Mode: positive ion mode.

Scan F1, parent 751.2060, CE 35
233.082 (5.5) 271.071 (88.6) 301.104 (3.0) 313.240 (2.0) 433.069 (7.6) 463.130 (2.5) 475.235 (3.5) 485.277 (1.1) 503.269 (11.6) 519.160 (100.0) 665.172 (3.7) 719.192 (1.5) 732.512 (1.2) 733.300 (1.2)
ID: Candidate ion formulas, none certain: C28H40N4O18P+ 0.08. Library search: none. Retention 3138 s.

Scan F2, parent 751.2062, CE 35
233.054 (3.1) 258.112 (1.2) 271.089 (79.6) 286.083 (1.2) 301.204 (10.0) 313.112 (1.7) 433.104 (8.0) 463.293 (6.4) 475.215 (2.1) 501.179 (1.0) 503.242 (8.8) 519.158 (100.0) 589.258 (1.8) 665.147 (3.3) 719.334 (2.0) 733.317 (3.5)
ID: Candidate ion formulas, none certain: C28H40N4O18P+ 0.10. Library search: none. Retention 3144 s.

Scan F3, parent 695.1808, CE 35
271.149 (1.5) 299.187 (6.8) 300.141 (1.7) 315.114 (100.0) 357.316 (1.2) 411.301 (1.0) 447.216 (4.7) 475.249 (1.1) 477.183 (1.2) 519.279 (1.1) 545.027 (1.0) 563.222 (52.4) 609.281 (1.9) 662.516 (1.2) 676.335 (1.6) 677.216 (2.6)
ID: Candidate ion formulas, none certain: C27H44KO14S2+ 0.44. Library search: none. Retention 3151 s.

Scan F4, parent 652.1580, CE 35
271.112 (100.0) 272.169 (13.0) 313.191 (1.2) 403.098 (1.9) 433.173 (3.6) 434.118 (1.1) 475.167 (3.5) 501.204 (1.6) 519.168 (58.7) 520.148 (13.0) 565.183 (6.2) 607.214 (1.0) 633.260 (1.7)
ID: Candidate ion formulas, none certain: C20H35N3O19P+ 0.47. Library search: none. Retention 3161 s.

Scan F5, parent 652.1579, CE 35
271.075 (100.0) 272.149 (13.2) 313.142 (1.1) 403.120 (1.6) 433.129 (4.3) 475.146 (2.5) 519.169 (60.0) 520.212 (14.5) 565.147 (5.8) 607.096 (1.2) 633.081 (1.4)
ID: Candidate ion formulas, none certain: C34H31KNO10+ 0.32. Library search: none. Retention 3169 s.

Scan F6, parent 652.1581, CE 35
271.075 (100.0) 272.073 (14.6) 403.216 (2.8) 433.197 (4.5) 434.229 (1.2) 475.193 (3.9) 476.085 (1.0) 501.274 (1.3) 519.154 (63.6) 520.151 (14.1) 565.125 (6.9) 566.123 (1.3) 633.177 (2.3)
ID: Candidate ion formulas, none certain: C32H31NO12P+ 0.28. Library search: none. Retention 3173 s.

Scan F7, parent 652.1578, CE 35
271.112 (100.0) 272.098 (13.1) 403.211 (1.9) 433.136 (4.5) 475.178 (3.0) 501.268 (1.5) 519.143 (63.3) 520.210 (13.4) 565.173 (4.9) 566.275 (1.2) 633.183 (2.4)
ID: Candidate ion formulas, none certain: C34H31KNO10+ 0.28. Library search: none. Retention 3175 s.

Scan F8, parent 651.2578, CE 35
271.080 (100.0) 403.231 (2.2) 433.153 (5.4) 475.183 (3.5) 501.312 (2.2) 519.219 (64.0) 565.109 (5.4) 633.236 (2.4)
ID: Candidate ion formulas, none certain: C25H44N2NaO16+ 0.18. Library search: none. The spectrum may be mixed. Retention 3192 s.

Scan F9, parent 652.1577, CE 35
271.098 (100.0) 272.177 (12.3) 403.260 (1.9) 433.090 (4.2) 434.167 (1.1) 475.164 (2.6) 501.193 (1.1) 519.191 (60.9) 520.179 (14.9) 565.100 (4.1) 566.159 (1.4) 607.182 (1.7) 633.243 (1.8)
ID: Candidate ion formulas, none certain: C20H35N3O19P+ 0.36. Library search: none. Retention 3195 s.

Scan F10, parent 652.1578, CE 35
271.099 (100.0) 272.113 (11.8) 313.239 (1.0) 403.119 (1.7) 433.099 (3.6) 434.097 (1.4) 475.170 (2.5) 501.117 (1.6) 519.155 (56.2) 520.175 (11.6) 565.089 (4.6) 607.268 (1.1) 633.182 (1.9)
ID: Candidate ion formulas, none certain: C32H31NO12P+ 0.27. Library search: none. Retention 3201 s.

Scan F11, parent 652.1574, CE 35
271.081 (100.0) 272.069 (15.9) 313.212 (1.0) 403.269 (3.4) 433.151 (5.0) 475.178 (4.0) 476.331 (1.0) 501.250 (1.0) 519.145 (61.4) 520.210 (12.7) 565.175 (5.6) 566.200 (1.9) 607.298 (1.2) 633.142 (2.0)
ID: Candidate ion formulas, none certain: C34H31KNO10+ 0.10. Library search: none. Retention 3205 s.

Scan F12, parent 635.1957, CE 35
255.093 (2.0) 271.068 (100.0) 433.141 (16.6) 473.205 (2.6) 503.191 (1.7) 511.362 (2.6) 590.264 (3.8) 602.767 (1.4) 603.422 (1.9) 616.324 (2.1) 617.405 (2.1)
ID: Candidate ion formulas, none certain: C24H36N4O14P+ 0.11. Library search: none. Retention 3242 s.

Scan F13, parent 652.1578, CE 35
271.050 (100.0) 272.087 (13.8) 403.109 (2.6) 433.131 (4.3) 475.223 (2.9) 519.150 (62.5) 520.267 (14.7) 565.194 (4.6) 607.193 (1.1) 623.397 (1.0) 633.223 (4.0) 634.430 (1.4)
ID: The ion is C29H31O17+. What was isolated is the M+1 isotope of that ion. Retention 3285 s.

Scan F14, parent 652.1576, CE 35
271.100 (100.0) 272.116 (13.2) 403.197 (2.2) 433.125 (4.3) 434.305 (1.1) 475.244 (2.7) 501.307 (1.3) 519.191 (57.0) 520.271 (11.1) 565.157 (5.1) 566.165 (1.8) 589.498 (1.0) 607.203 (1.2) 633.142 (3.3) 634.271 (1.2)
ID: Best ion formula, uncertain: C29H31O17+. What was isolated is the M+1 isotope of that ion. Retention 3287 s.

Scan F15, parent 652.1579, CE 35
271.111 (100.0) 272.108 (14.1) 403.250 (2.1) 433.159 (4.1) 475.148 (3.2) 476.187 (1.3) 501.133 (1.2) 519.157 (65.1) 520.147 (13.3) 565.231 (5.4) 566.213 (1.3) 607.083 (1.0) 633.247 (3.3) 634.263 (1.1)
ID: Candidate ion formulas, none certain: C34H31KNO10+ 0.14. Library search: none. Retention 3291 s.

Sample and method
Listed for the study as a whole: Petroselinum crispum, blank sample
Mass spectrometer: LTQ-FT (Thermo Fisher Scientific)
Run details: cultivar: Paramount; tissue: shoot; treatment: cultivation shelf grown, 15N labeled; organism: Petroselinum crispum
Dataset: LC-MS analysis of parsley
Accession: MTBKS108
